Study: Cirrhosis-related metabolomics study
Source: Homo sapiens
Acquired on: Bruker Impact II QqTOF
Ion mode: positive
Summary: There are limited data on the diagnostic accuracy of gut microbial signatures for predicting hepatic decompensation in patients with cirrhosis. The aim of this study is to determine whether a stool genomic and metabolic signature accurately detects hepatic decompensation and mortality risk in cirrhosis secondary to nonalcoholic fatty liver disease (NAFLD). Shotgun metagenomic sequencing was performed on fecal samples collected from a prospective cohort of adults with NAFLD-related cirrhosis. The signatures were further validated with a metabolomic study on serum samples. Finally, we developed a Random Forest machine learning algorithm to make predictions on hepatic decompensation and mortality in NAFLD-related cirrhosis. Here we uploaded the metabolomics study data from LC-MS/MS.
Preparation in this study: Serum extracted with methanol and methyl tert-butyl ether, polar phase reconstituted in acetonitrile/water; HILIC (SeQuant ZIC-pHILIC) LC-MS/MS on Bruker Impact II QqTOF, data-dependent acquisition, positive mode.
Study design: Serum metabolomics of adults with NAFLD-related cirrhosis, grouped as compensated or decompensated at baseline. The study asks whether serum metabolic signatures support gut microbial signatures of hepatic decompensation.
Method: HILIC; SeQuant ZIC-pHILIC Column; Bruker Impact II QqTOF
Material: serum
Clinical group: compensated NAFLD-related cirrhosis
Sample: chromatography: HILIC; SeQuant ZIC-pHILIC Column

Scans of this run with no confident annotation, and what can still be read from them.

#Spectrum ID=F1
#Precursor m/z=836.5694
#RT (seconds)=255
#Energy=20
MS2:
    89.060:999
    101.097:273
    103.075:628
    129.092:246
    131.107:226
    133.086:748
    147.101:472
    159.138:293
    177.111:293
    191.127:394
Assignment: By mass alone: 89.060 C4H9O2+. Possible markers: 89.060 (polyethylene glycol unit). The spectrum may be mixed.

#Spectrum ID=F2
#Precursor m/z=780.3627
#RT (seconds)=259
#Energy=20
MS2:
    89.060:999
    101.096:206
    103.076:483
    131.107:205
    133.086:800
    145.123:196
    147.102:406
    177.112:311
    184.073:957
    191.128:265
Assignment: By mass alone: 89.060 C4H9O2+. Possible markers: 89.060 (polyethylene glycol unit).

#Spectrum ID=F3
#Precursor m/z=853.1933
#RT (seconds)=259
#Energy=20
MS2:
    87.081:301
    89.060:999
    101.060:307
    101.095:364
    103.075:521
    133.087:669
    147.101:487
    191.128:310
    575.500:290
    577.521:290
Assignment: By mass alone: 89.060 C4H9O2+. Possible markers: 89.060 (polyethylene glycol unit). The spectrum may be mixed.

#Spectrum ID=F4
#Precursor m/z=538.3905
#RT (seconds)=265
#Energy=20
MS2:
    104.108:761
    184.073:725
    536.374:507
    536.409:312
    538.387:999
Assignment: Tentatively the lipid LPC 19:0 (C27H56NO7P, [M+H]+). Confidence 0.52.
Peaks: 104.108 = C5H14NO+ | 184.073 = C5H15NO4P+ | 538.387 = C27H57NO7P+ precursor

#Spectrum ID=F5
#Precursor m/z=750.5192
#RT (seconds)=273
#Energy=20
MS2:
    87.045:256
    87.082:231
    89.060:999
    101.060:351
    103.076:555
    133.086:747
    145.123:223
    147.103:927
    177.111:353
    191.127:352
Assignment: By mass alone: 89.060 C4H9O2+, 87.045 C4H7O2+. Possible markers: 89.060 (polyethylene glycol unit). Tentative formulas, best first: C42H72NO10+ 0.13; C39H77NO10P+ 0.08. The spectrum may be mixed.

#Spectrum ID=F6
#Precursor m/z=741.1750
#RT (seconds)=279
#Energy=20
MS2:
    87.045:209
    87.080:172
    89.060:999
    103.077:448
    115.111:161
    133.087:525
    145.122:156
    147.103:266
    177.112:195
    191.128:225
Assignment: By mass alone: 89.060 C4H9O2+, 87.045 C4H7O2+. Possible markers: 89.060 (polyethylene glycol unit). Tentative formulas, best first: C28H37O23+ 0.13. The spectrum may be mixed.

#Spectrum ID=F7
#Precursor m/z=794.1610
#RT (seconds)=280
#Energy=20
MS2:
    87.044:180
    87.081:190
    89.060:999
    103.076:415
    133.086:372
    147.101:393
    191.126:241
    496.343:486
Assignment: By mass alone: 89.060 C4H9O2+, 87.044 C4H7O2+. Possible markers: 89.060 (polyethylene glycol unit). The spectrum may be mixed.

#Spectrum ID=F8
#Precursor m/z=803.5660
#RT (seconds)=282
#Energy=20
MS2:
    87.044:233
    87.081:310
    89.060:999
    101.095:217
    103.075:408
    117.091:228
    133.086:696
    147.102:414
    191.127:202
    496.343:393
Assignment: By mass alone: 89.060 C4H9O2+, 87.044 C4H7O2+. Possible markers: 89.060 (polyethylene glycol unit). The spectrum may be mixed.

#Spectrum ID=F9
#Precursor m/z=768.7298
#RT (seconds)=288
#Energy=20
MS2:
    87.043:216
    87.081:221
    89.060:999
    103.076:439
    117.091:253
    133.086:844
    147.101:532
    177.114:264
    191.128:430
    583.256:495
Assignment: By mass alone: 89.060 C4H9O2+, 87.043 C4H7O2+. Possible markers: 89.060 (polyethylene glycol unit). The spectrum may be mixed.

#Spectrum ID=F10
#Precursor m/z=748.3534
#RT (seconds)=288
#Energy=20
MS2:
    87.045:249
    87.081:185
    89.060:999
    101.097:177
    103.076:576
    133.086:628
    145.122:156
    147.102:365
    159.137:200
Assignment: By mass alone: 89.060 C4H9O2+, 87.045 C4H7O2+. Possible markers: 89.060 (polyethylene glycol unit). Tentative formulas, best first: C38H54NO14+ 0.16. The spectrum may be mixed.

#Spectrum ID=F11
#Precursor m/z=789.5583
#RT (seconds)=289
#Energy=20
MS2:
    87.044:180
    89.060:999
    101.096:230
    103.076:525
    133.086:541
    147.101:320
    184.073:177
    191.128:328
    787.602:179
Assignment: By mass alone: 89.060 C4H9O2+, 87.044 C4H7O2+. Possible markers: 89.060 (polyethylene glycol unit). The spectrum may be mixed.

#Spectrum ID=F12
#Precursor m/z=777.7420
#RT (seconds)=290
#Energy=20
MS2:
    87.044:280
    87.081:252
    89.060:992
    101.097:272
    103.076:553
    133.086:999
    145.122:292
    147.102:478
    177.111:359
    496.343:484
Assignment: By mass alone: 89.060 C4H9O2+, 87.044 C4H7O2+. Possible markers: 89.060 (polyethylene glycol unit). The spectrum may be mixed.

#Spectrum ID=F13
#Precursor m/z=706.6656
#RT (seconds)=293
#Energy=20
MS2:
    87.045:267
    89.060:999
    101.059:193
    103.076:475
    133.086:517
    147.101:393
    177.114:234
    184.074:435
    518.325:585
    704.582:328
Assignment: By mass alone: 89.060 C4H9O2+, 87.045 C4H7O2+. Possible markers: 89.060 (polyethylene glycol unit). The spectrum may be mixed.

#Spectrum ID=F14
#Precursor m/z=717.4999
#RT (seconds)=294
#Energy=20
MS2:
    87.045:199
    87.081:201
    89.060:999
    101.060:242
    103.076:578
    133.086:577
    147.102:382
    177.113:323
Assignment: By mass alone: 89.060 C4H9O2+, 87.045 C4H7O2+. Possible markers: 89.060 (polyethylene glycol unit). The spectrum may be mixed.

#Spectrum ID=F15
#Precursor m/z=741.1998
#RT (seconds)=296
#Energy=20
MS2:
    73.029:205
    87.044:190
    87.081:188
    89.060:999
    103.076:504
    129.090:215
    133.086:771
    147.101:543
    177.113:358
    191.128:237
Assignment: By mass alone: 89.060 C4H9O2+, 87.044 C4H7O2+, 73.029 C3H5O2+. Possible markers: 89.060 (polyethylene glycol unit). The spectrum may be mixed.

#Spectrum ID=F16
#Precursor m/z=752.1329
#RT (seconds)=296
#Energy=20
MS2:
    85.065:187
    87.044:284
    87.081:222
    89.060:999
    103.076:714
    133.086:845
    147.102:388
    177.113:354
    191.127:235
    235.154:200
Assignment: By mass alone: 89.060 C4H9O2+, 87.044 C4H7O2+. Possible markers: 89.060 (polyethylene glycol unit). The spectrum may be mixed.

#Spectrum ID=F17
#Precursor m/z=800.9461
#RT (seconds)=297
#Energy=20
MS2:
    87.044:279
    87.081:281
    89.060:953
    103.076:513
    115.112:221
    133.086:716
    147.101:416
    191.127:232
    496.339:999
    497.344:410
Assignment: By mass alone: 89.060 C4H9O2+, 87.044 C4H7O2+. Possible markers: 89.060 (polyethylene glycol unit). The spectrum may be mixed.

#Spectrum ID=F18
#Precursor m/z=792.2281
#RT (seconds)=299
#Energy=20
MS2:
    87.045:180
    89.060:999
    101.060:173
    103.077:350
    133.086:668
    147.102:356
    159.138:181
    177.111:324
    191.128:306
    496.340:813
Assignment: By mass alone: 89.060 C4H9O2+, 87.045 C4H7O2+. Possible markers: 89.060 (polyethylene glycol unit). The spectrum may be mixed.

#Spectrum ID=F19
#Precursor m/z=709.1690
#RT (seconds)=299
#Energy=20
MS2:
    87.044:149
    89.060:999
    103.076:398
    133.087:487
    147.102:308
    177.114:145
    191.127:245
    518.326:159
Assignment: By mass alone: 89.060 C4H9O2+, 87.044 C4H7O2+. Possible markers: 89.060 (polyethylene glycol unit). Tentative formulas, best first: C42H29O11+ 0.13. The spectrum may be mixed.

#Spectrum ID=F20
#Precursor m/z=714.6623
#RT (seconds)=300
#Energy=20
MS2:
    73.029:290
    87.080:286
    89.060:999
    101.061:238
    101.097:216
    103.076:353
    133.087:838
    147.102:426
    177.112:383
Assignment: By mass alone: 89.060 C4H9O2+, 73.029 C3H5O2+. Possible markers: 89.060 (polyethylene glycol unit). The spectrum may be mixed.

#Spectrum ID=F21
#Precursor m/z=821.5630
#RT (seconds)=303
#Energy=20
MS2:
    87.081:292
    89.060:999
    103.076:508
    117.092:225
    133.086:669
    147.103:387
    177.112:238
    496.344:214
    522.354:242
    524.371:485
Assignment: By mass alone: 89.060 C4H9O2+. Possible markers: 89.060 (polyethylene glycol unit). The spectrum may be mixed.

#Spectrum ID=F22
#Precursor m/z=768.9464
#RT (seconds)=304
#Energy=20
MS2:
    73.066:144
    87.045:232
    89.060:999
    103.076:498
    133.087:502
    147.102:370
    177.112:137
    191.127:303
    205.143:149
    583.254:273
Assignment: By mass alone: 89.060 C4H9O2+, 87.045 C4H7O2+. Possible markers: 89.060 (polyethylene glycol unit). The spectrum may be mixed.

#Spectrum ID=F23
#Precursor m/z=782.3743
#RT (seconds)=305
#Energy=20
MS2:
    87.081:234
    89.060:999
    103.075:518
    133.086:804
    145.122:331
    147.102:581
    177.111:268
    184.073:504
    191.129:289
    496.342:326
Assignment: By mass alone: 89.060 C4H9O2+. Possible markers: 89.060 (polyethylene glycol unit). The spectrum may be mixed.

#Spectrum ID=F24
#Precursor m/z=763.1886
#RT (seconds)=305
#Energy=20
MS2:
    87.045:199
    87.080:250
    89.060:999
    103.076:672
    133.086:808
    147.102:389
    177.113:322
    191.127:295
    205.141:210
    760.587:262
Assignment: By mass alone: 89.060 C4H9O2+, 87.045 C4H7O2+. Possible markers: 89.060 (polyethylene glycol unit). The spectrum may be mixed.

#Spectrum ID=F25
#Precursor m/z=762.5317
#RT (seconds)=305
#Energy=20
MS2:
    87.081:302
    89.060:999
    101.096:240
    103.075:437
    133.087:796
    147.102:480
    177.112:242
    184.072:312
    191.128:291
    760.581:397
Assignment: By mass alone: 89.060 C4H9O2+. Possible markers: 89.060 (polyethylene glycol unit). The spectrum may be mixed.

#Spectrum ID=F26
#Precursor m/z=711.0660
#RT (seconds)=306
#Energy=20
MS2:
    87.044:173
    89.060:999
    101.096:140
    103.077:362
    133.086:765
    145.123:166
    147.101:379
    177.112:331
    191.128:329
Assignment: By mass alone: 89.060 C4H9O2+, 87.044 C4H7O2+. Possible markers: 89.060 (polyethylene glycol unit). Tentative formulas, best first: C28H23O22+ 0.38. The spectrum may be mixed.

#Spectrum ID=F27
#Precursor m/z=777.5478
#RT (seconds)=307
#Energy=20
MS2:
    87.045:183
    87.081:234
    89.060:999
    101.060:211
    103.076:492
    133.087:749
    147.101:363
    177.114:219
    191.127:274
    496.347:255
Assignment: By mass alone: 89.060 C4H9O2+, 87.045 C4H7O2+. Possible markers: 89.060 (polyethylene glycol unit). The spectrum may be mixed.

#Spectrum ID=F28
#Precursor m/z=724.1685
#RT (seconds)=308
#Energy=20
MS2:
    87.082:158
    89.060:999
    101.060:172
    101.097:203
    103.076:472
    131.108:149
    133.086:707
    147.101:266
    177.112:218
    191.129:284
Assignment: By mass alone: 89.060 C4H9O2+. Possible markers: 89.060 (polyethylene glycol unit). The spectrum may be mixed.

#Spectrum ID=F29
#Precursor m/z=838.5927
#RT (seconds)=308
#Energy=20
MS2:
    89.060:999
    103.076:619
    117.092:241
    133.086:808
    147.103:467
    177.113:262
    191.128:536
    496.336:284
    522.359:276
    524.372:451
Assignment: By mass alone: 89.060 C4H9O2+. Possible markers: 89.060 (polyethylene glycol unit). The spectrum may be mixed.

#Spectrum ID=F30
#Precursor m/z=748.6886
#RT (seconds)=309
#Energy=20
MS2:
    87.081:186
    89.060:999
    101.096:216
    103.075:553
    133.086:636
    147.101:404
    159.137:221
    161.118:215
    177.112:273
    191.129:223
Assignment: By mass alone: 89.060 C4H9O2+. Possible markers: 89.060 (polyethylene glycol unit). The spectrum may be mixed.

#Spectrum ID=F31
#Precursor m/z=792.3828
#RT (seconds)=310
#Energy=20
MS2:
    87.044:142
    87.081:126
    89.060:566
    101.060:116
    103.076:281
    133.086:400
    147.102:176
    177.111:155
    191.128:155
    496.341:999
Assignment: By mass alone: 89.060 C4H9O2+, 87.044 C4H7O2+. Possible markers: 89.060 (polyethylene glycol unit). The spectrum may be mixed.

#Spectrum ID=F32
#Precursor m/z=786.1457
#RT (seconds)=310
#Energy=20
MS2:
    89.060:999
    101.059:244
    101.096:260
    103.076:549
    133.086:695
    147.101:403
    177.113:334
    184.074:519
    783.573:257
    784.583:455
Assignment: By mass alone: 89.060 C4H9O2+. Possible markers: 89.060 (polyethylene glycol unit). The spectrum may be mixed.

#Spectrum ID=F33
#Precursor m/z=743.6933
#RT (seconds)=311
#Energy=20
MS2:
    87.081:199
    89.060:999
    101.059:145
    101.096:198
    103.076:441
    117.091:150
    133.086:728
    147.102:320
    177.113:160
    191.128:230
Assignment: By mass alone: 89.060 C4H9O2+. Possible markers: 89.060 (polyethylene glycol unit). The spectrum may be mixed.

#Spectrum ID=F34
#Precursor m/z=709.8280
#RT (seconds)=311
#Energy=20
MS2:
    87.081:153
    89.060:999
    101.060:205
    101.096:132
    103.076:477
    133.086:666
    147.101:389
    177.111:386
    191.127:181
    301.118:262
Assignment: By mass alone: 89.060 C4H9O2+. Possible markers: 89.060 (polyethylene glycol unit). The spectrum may be mixed.
